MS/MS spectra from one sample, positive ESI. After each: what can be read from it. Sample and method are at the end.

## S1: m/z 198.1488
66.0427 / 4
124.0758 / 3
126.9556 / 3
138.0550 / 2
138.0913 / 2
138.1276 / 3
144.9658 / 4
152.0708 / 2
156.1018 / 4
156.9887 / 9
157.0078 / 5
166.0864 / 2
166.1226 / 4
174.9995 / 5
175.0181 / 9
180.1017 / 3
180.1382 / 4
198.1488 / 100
Tentative composition C11H20NO2+. This ion alone may not settle the call. It comes off at 1.0 min.

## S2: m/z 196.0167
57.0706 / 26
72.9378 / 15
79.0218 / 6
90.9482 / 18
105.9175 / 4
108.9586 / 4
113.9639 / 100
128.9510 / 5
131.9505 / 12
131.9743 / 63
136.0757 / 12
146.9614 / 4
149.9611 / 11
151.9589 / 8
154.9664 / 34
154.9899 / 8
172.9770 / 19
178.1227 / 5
Likely inorganic or metal-containing ion. Estimated probability 0.80. It comes off at 1.0 min.

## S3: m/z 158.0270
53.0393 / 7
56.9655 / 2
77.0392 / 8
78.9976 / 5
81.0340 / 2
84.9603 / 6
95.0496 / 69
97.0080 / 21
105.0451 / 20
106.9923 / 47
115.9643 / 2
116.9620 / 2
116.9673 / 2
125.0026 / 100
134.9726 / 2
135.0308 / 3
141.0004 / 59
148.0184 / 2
Composition C6H8NO2S+; not identified further. Much of the strong signal is not assigned to this ion. It comes off at 1.1 min.

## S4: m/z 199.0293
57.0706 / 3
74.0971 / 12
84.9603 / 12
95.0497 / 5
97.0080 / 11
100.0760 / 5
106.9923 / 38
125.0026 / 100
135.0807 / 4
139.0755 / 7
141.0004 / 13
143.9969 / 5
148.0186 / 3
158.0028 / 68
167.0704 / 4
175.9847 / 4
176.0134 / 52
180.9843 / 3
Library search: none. No formula scored well. Fragments with one fitting formula: 95.0497 C6H7O+. It comes off at 1.1 min.

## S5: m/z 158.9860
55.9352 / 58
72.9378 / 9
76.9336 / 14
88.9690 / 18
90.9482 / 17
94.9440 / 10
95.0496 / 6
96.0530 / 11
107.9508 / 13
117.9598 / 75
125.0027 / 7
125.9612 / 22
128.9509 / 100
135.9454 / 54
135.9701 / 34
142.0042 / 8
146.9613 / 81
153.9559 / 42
Likely inorganic or metal-containing ion. Estimated probability 0.80. It comes off at 1.1 min.

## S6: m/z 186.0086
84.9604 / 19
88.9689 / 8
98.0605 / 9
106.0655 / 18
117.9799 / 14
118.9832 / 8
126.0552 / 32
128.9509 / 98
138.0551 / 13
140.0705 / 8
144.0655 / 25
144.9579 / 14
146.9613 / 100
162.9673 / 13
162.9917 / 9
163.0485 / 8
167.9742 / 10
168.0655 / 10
Likely inorganic or metal-containing ion. Estimated probability 0.80. It comes off at 1.2 min.

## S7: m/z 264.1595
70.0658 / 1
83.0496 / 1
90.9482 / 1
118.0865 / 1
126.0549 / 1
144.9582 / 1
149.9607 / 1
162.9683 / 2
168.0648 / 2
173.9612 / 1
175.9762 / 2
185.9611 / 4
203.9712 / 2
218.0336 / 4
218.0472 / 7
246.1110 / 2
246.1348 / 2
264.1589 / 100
Composition C15H22NO3+; not identified further. A better scan would help confirm this. It comes off at 1.2 min.

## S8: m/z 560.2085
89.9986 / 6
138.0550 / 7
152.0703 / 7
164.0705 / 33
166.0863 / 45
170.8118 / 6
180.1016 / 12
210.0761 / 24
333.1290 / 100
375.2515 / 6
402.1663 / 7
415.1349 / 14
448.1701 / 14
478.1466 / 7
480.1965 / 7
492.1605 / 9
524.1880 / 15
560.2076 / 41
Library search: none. No formula scored well. Mass differences fit 2 H2O to 524.1880. Fragments with one fitting formula: 138.0550 C7H8NO2+. It comes off at 1.3 min.

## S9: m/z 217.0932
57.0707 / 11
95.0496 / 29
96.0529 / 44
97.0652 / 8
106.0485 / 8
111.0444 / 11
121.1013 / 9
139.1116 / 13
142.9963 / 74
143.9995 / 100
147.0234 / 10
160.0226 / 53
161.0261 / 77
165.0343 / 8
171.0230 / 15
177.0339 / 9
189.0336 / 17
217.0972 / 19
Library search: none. No formula scored well. Fragments with one fitting formula: 121.1013 C9H13+, 111.0444 C6H7O2+, 97.0652 C6H9O+, 95.0496 C6H7O+. It comes off at 1.4 min.

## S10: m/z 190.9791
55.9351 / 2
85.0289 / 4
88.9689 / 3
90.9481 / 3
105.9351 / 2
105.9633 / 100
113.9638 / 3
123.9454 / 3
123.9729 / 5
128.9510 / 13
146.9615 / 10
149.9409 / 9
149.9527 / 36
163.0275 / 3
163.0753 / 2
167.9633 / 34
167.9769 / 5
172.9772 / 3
Likely inorganic or metal-containing ion. Estimated probability 0.80. It comes off at 1.4 min.

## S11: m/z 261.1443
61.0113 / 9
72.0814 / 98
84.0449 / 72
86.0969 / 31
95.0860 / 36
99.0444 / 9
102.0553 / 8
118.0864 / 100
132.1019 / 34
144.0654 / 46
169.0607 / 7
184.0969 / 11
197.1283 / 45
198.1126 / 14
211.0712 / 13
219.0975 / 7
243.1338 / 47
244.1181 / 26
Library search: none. No formula scored well. Mass differences fit NH3 to 244.1181, H2O to 243.1338, CH2O2 + H2O to 197.1283, C5H7NO3 to 132.1019. Fragments with one fitting formula: 144.0654 C6H10NO3+, 132.1019 C6H14NO2+, 118.0864 C5H12NO2+, 102.0553 C4H8NO2+, 99.0444 C5H7O2+, 95.0860 C7H11+, 86.0969 C5H12N+, 84.0449 C4H6NO+. It comes off at 1.6 min.

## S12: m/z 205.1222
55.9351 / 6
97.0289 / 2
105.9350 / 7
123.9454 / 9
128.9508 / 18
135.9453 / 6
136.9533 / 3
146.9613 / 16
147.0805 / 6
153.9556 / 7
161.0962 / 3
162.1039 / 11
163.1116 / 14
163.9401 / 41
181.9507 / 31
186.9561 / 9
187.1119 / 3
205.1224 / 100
Tentative composition C13H17O2+. Possibly formed in the source. It comes off at 1.6 min.

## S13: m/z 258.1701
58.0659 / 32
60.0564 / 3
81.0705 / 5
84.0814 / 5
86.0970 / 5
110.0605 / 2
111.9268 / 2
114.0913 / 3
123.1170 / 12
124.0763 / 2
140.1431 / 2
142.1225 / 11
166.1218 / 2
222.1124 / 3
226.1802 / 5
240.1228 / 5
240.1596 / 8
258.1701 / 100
Likely formula C13H23NO4 ([M+H]+, ion C13H24NO4+). Estimated probability 0.81. It comes off at 1.7 min.
Peaks:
m/z 58.0659 C3H8N+
m/z 81.0705 C6H9+ loss of C7H15NO4
m/z 84.0814 C5H10N+ loss of C8H14O4
m/z 86.0970 C5H12N+ loss of C8H12O4
m/z 110.0605 C6H8NO+ loss of C7H16O3
m/z 114.0913 C6H12NO+ loss of C7H12O3
m/z 123.1170 C9H15+ loss of C4H9NO4
m/z 124.0763 C7H10NO+ loss of C6H14O3
m/z 140.1431 C9H18N+ loss of C4H6O4
m/z 142.1225 C8H16NO+ loss of C5H8O3
m/z 240.1596 C13H22NO3+ loss of H2O
m/z 258.1701 precursor

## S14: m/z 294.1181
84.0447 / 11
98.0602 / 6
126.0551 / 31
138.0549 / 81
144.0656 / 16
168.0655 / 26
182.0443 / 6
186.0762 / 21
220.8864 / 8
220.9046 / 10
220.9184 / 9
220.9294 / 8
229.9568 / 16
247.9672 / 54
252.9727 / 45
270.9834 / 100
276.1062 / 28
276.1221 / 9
Likely formula C11H19NO8 ([M+H]+, ion C11H20NO8+). It comes off at 1.7 min.

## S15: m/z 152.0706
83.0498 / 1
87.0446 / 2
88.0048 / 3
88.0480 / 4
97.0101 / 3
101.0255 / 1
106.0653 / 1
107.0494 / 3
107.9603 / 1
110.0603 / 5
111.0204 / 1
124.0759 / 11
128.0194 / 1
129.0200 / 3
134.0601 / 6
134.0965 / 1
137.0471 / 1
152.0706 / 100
Likely formula C8H9NO2 ([M+H]+, ion C8H10NO2+). Estimated probability 0.86. It comes off at 1.7 min.
Peaks:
m/z 83.0498 C5H7O+ loss of C3H3NO
m/z 87.0446 C4H7O2+ loss of C4H3N
m/z 106.0653 C7H8N+ loss of CH2O2
m/z 107.0494 C7H7O+ loss of CH3NO
m/z 110.0603 C6H8NO+ loss of C2H2O
m/z 124.0759 C7H10NO+ loss of CO
m/z 134.0601 C8H8NO+ loss of H2O
m/z 152.0706 precursor
Possible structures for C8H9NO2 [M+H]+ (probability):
4,5,6,7-tetrahydroisoindole-1,3-dione, O=C1NC(=O)C2=C1CCCC2 0.10
other 0.90

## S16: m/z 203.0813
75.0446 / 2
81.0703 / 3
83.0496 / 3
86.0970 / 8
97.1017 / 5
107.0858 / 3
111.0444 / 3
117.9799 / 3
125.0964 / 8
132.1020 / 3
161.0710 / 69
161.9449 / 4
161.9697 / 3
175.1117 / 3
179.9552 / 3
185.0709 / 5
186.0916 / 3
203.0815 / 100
Likely formula C11H10N2O2 ([M+H]+, ion C11H11N2O2+). Estimated probability 0.79. It comes off at 1.7 min.
Peaks:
m/z 83.0496 C5H7O+ loss of C6H4N2O
m/z 107.0858 C8H11+ loss of C3N2O2
m/z 111.0444 C6H7O2+ loss of C5H4N2
m/z 161.0710 C9H9N2O+ loss of C2H2O
m/z 185.0709 C11H9N2O+ loss of H2O
m/z 203.0815 precursor

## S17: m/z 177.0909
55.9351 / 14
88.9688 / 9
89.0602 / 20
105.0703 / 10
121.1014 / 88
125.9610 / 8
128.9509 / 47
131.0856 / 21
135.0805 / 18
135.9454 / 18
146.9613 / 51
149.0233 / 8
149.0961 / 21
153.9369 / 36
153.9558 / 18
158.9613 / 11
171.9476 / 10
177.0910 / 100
Tentative composition C11H13O2+. It comes off at 2.0 min.

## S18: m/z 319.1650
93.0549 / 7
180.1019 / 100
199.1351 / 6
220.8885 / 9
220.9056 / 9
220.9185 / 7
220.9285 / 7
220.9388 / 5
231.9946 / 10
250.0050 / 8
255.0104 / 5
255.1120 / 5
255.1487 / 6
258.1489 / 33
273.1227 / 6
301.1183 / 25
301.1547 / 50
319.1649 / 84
Likely formula C17H22N2O4 ([M+H]+, ion C17H23N2O4+). Class: Pyrroles. Estimated probability 0.84. It comes off at 2.0 min.
Peaks:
m/z 93.0549 C3H9O3+
m/z 180.1019 C10H14NO2+ loss of C7H9NO2
m/z 255.1487 C16H19N2O+ loss of CH2O2 + H2O
m/z 258.1489 C16H20NO2+ loss of CH3NO2
m/z 301.1547 C17H21N2O3+ loss of H2O
m/z 319.1649 precursor
Possible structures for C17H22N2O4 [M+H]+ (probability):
Cc1c(C(=O)O)[nH]c(C(C)(C)c2[nH]c(C(=O)O)c(C)c2C)c1C 0.15
other 0.85

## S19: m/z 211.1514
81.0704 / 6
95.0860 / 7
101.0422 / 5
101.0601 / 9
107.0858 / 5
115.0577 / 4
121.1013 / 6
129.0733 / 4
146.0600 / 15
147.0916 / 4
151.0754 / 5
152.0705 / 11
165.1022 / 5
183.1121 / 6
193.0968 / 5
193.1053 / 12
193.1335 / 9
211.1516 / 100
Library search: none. No formula scored well. Fragments with one fitting formula: 121.1013 C9H13+, 107.0858 C8H11+, 95.0860 C7H11+, 81.0704 C6H9+. It comes off at 2.1 min.

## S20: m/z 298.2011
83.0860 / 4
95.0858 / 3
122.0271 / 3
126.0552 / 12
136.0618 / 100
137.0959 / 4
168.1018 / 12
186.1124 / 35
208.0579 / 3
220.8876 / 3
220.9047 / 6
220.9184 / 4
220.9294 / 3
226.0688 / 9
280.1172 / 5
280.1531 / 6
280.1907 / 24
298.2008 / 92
Composition C16H28NO4+; not identified further. It comes off at 2.1 min.

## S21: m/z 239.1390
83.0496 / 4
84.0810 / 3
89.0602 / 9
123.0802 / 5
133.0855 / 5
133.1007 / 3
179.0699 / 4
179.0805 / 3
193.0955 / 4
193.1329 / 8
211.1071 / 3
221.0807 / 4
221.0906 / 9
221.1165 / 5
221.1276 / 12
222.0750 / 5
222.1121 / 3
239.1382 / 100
Composition C12H19N2O3+; not identified further. Estimated probability 0.93. It comes off at 2.2 min.
Peaks:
m/z 83.0496 C5H7O+ loss of C7H12N2O2
m/z 84.0810 C5H10N+ loss of C7H9NO3
m/z 123.0802 C8H11O+ loss of C4H8N2O2
m/z 133.1007 C10H13+ loss of C2H6N2O3
m/z 179.0699 C10H11O3+ loss of C2H8N2
m/z 193.1329 C11H17N2O+ loss of CH2O2
m/z 211.1071 C10H15N2O3+ loss of C2H4
m/z 222.1121 C12H16NO3+ loss of NH3
m/z 239.1382 precursor

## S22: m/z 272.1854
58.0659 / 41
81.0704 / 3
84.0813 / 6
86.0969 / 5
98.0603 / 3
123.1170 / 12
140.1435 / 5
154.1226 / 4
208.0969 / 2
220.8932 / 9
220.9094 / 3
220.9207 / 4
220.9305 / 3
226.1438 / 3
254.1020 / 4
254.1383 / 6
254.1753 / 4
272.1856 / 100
Likely formula C14H25NO4 ([M+H]+, ion C14H26NO4+). Estimated probability 0.84. It comes off at 2.3 min.
Peaks:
m/z 58.0659 C3H8N+
m/z 81.0704 C6H9+ loss of C8H17NO4
m/z 84.0813 C5H10N+ loss of C9H16O4
m/z 86.0969 C5H12N+ loss of C9H14O4
m/z 98.0603 C5H8NO+ loss of C9H18O3
m/z 123.1170 C9H15+ loss of C5H11NO4
m/z 140.1435 C9H18N+ loss of C5H8O4
m/z 154.1226 C9H16NO+ loss of C5H10O3
m/z 226.1438 C12H20NO3+ loss of C2H6O
m/z 254.1753 C14H24NO3+ loss of H2O
m/z 272.1856 precursor
Possible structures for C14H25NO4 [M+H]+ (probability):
COC(=O)CCC(=O)OC1CC(C)(C)NC(C)(C)C1 0.06
CC1(C)CC(OC(=O)CCCC(=O)O)CC(C)(C)N1 0.05
other 0.89

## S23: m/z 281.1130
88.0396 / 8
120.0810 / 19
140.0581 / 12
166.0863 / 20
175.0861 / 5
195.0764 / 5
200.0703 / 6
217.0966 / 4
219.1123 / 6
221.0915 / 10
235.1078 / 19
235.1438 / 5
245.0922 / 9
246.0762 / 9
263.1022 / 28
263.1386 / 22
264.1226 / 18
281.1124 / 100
[M+H]+ of C13H16N2O5; a weak lead is Asp-Phe, NC(CC(=O)O)C(=O)NC(Cc1ccccc1)C(=O)O or something close to it. Estimated probability 0.69. It comes off at 2.3 min.
Peaks:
m/z 88.0396 C3H6NO2+ loss of C10H11NO3
m/z 120.0810 C8H10N+ loss of C5H7NO5
m/z 140.0581 C6H8N2O2+•
m/z 166.0863 C9H12NO2+ loss of C4H5NO3
m/z 175.0861 C10H11N2O+ loss of C3H6O4
m/z 195.0764 C9H11N2O3+ loss of C4H6O2
m/z 200.0703 C12H10NO2+ loss of CH7NO3
m/z 217.0966 C12H13N2O2+ loss of CH2O2 + H2O
m/z 219.1123 C12H15N2O2+ loss of CH2O3
m/z 221.0915 C11H13N2O3+ loss of C2H4O2
m/z 235.1078 C12H15N2O3+ loss of CH2O2
m/z 245.0922 C13H13N2O3+ loss of 2 H2O
m/z 246.0762 C13H12NO4+ loss of H2O + NH3
m/z 263.1022 C13H15N2O4+ loss of H2O
m/z 281.1124 precursor
Possible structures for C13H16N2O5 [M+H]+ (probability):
Asp-Phe, NC(CC(=O)O)C(=O)NC(Cc1ccccc1)C(=O)O 0.24
other 0.76

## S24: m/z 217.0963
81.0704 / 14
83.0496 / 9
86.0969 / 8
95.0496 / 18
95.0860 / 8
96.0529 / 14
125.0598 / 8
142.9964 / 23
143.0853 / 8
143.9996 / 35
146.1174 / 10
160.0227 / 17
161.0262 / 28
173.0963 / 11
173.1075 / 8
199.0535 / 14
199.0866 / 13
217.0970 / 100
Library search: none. No formula scored well. Mass differences fit H2O to 199.0866, CO2 to 173.1075. Fragments with one fitting formula: 173.1075 C11H13N2+, 143.0853 C11H11+, 125.0598 C7H9O2+, 95.0860 C7H11+, 95.0496 C6H7O+, 86.0969 C5H12N+, 83.0496 C5H7O+, 81.0704 C6H9+. It comes off at 2.3 min.

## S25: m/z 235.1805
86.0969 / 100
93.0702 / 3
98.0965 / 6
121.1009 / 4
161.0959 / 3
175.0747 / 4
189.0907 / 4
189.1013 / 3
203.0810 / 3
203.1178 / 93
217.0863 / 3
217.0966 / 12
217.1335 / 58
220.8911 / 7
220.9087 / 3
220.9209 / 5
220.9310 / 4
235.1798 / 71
Likely formula C14H22N2O ([M+H]+, ion C14H23N2O+). It comes off at 2.4 min.

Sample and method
Source given for the study: environmental samples
Preparation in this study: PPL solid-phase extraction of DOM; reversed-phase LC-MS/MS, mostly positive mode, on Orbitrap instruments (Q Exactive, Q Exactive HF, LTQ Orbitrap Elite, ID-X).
Sample: material: algae extract 45% in marine DOM; method: laboratory 8; extract: PPL solid-phase extraction
Dataset: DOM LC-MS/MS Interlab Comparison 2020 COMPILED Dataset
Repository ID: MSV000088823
